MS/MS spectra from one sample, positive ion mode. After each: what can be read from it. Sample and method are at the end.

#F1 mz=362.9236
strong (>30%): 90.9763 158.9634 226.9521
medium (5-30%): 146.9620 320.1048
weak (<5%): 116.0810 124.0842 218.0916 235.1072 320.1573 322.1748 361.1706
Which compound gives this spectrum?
Likely inorganic or metal-containing ion. (p = 0.80). tR 10.0 min.

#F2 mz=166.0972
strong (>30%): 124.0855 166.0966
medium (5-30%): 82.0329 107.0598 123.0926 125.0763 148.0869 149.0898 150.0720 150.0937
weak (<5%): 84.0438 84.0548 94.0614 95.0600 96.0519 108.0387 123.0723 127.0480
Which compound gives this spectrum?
Ion C8H12N3O+, likely [M+H]+ of C8H11N3O; structure open. (p = 0.81). tR 10.0 min.
Structure candidates for C8H11N3O [M+H]+, most likely first: 10% N-(2,4-diaminophenyl)acetamide, CC(=O)Nc1ccc(N)cc1N; 4% CC(=O)Nc1cc(C)cc(N)n1 (in silico); 4% CC(=O)Nc1nc(N)ccc1C (in silico); 82% none of these
Fragment ions: 84.0438 C4H6NO+ loss of C4H6N2; 84.0548 C3H6N3+ loss of C5H6O; 95.0600 C5H7N2+ loss of C3H5NO; 107.0598 C6H7N2+ loss of C2H5NO; 123.0926 C7H11N2+ loss of HNCO; 124.0855 C6H10N3+ loss of C2H2O; 148.0869 C8H10N3+ loss of H2O; 166.0966 C8H12N3O+ precursor

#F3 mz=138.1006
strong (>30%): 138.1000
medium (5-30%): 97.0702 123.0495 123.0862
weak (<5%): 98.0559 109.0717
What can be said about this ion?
Ion formula C5H13N3Na+; adduct and structure open. This scan alone may not settle the call. tR 9.9 min.

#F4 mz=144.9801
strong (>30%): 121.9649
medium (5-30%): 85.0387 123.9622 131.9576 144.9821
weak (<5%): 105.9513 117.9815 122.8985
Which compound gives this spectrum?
Likely inorganic or metal-containing ion. This scan alone may not settle the call. (p = 0.72). tR 10.0 min.

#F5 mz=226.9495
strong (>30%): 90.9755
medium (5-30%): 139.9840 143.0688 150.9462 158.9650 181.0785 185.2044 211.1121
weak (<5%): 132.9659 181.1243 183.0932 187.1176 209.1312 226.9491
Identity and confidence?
Reads as salt cluster ion (C3H3O6Na4+). This scan alone may not settle the call. (p = 0.95). tR 10.0 min.

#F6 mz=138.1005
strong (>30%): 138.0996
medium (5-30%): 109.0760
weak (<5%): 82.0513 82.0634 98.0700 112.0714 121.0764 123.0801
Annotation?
Ion formula C5H13N3Na+; adduct and structure open. This scan alone may not settle the call. tR 10.0 min.

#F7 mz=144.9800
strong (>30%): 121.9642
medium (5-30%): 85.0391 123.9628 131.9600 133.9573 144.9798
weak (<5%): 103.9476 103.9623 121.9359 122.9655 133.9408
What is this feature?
Likely inorganic or metal-containing ion. (p = 0.80). tR 9.9 min.

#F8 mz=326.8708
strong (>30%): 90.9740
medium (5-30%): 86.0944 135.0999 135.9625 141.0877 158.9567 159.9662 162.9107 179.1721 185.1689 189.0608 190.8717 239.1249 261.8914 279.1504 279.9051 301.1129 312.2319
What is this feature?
Likely inorganic or metal-containing ion. This scan alone may not settle the call. (p = 0.77). tR 9.8 min.

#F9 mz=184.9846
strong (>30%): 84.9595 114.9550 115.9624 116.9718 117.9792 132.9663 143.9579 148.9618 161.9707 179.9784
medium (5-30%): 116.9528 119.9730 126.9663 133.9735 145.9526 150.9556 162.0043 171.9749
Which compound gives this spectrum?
Likely inorganic or metal-containing ion. (p = 0.80). tR 10.1 min.

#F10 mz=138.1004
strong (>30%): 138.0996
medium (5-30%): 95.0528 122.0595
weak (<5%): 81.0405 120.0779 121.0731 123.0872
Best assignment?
Ion formula C5H13N3Na+; adduct and structure open. This scan alone may not settle the call. tR 9.9 min.

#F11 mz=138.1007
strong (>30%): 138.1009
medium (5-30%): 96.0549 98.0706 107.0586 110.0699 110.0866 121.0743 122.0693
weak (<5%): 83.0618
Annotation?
Ion C5H13N3Na+, likely [M+Na]+ of C5H13N3; structure open. This scan alone may not settle the call. (p = 0.81). tR 10.0 min.
Fragment ions: 83.0618 C4H7N2+ loss of CH6NNa; 107.0586 C4H8N2Na+ loss of CH5N; 110.0699 C3H9N3Na+ loss of C2H4; 121.0743 C5H10N2Na+ loss of NH3; 122.0693 C4H9N3Na+ loss of CH4; 138.1009 C5H13N3Na+ precursor

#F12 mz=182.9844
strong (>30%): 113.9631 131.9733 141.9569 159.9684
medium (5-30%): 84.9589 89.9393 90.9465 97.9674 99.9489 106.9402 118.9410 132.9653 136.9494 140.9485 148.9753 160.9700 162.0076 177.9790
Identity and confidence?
Likely inorganic or metal-containing ion. (p = 0.80). tR 10.1 min.

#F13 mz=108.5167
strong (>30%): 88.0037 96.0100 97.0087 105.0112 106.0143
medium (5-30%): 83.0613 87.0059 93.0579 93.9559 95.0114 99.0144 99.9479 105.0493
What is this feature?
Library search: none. Formula: undetermined. tR 10.0 min.

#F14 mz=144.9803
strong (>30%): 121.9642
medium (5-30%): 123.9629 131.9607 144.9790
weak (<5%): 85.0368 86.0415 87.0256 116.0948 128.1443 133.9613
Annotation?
Likely inorganic or metal-containing ion. (p = 0.80). tR 10.0 min.

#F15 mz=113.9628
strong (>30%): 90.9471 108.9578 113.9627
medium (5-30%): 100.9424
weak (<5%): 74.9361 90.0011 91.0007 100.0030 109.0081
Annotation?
Reads as iron adduct ion (FeC2H4NO+). This scan alone may not settle the call. (p = 0.94). tR 10.1 min.

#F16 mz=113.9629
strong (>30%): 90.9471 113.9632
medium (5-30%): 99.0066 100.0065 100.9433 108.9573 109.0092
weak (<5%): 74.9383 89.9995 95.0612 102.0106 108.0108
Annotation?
Likely inorganic or metal-containing ion. (p = 0.80). tR 10.1 min.

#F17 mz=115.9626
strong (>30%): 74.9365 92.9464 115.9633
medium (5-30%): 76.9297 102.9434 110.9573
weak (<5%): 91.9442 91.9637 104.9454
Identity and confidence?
Likely inorganic or metal-containing ion. (p = 0.80). tR 10.0 min.

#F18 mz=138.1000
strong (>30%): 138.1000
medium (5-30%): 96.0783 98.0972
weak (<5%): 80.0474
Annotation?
Ion C5H13N3Na+, likely [M+Na]+ of C5H13N3; structure open. This scan alone may not settle the call. (p = 0.78). tR 9.9 min.
Fragment ions: 80.0474 C3H7NNa+ loss of C2H6N2; 96.0783 C4H11NNa+ loss of CH2N2; 138.1000 C5H13N3Na+ precursor

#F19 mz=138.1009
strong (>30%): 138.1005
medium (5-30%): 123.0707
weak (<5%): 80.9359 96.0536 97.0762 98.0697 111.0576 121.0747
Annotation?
Ion C5H13N3Na+, likely [M+Na]+ of C5H13N3; structure open. This scan alone may not settle the call. (p = 0.85). tR 9.9 min.
Fragment ions: 97.0762 C5H9N2+ loss of H4NNa; 121.0747 C5H10N2Na+ loss of NH3; 138.1005 C5H13N3Na+ precursor

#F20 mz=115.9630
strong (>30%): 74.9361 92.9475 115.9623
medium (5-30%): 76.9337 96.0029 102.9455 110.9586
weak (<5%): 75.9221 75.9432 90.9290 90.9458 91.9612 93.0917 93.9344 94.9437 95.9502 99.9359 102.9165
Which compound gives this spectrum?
Likely inorganic or metal-containing ion. (p = 0.80). tR 10.1 min.

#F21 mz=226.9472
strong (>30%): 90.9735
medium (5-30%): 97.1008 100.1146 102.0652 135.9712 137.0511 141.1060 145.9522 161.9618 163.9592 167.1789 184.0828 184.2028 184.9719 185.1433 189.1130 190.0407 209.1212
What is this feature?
Likely inorganic or metal-containing ion. This scan alone may not settle the call. (p = 0.73). tR 9.8 min.

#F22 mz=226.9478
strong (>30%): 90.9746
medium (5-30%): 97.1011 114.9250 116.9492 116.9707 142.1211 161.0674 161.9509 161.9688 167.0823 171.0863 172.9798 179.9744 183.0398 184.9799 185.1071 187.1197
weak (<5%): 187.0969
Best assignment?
Likely inorganic or metal-containing ion. This scan alone may not settle the call. (p = 0.76). tR 9.8 min.

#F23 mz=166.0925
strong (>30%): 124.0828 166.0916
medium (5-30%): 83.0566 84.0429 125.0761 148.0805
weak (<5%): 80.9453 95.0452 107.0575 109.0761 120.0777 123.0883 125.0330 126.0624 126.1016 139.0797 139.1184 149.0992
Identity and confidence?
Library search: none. Formula: undetermined. Precursor loses H2O to 148.0805, C2H2O to 124.0828. tR 9.6 min.

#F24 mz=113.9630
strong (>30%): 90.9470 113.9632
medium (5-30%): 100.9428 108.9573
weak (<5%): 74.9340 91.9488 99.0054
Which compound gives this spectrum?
Reads as iron adduct ion (FeC2H4NO+). This scan alone may not settle the call. (p = 0.93). tR 10.1 min.

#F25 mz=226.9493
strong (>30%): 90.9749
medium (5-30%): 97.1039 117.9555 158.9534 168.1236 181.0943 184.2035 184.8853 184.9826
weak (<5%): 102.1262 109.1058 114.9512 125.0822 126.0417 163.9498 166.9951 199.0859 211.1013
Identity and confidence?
Reads as salt cluster ion (C3H3O6Na4+). This scan alone may not settle the call. (p = 0.94). tR 10.0 min.

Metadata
Species named by the depositors: Escherichia coli
Acquired on: maXis 4G
Extract: solid-phase extraction, methanol eluate
Medium: tryptic soy broth
Material: culture supernatant
Data set: AMG Bloom Attack
